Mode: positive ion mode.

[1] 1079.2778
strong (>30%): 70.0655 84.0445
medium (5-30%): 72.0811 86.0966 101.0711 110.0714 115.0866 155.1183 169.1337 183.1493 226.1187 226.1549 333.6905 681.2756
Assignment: By mass alone: 169.1337 C9H17N2O+, 155.1183 C8H15N2O+, 115.0866 C5H11N2O+, 110.0714 C5H8N3+, 101.0711 C4H9N2O+, 86.0966 C5H12N+, 84.0445 C4H6NO+, 72.0811 C4H10N+, 70.0655 C4H8N+. Often a marker: 110.0714 (histidine immonium), 86.0966 (leucine or isoleucine immonium), 84.0445 (glutamate or glutamine fragment); isomers are possible. It comes off at 246 s.

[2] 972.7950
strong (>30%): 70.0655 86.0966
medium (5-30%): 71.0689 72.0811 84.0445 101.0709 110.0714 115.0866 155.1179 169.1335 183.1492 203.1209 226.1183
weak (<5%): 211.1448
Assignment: By mass alone: 169.1335 C9H17N2O+, 155.1179 C8H15N2O+, 115.0866 C5H11N2O+, 110.0714 C5H8N3+, 101.0709 C4H9N2O+, 86.0966 C5H12N+, 84.0445 C4H6NO+, 72.0811 C4H10N+, 70.0655 C4H8N+. Often a marker: 86.0966 (leucine or isoleucine immonium), 84.0445 (glutamate or glutamine fragment), 70.0655 (proline immonium); isomers are possible. It comes off at 263 s.

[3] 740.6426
strong (>30%): 57.0704 [C4H9+] 67.0547 [C5H7+] 71.0859 [C5H11+] 81.0701 [C6H9+] 83.0858 [C6H11+] 85.1014 [C6H13+] 95.0856 [C7H11+] 109.1013 [C8H13+]
medium (5-30%): 69.0703 [C5H9+] 97.1013 [C7H13+] 111.1169 [C8H15+] 123.1169 [C9H15+] 183.1744 [C12H23O+] 467.3737 [C28H51O5+]
Assignment: Tentative composition C44H86NO7+. It comes off at 442 s.

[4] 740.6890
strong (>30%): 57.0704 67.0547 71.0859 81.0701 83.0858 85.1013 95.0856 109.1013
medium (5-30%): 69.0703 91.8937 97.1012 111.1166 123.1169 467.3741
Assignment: By mass alone: 123.1169 C9H15+, 111.1166 C8H15+, 109.1013 C8H13+, 97.1012 C7H13+, 95.0856 C7H11+, 85.1013 C6H13+, 83.0858 C6H11+, 81.0701 C6H9+, 71.0859 C5H11+, 69.0703 C5H9+, 67.0547 C5H7+. It comes off at 442 s.

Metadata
Species: Homo sapiens
Instrument: Q Exactive
Study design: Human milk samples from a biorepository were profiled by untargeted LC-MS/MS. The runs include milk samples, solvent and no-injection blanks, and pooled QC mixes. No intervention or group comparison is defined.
Material: human milk
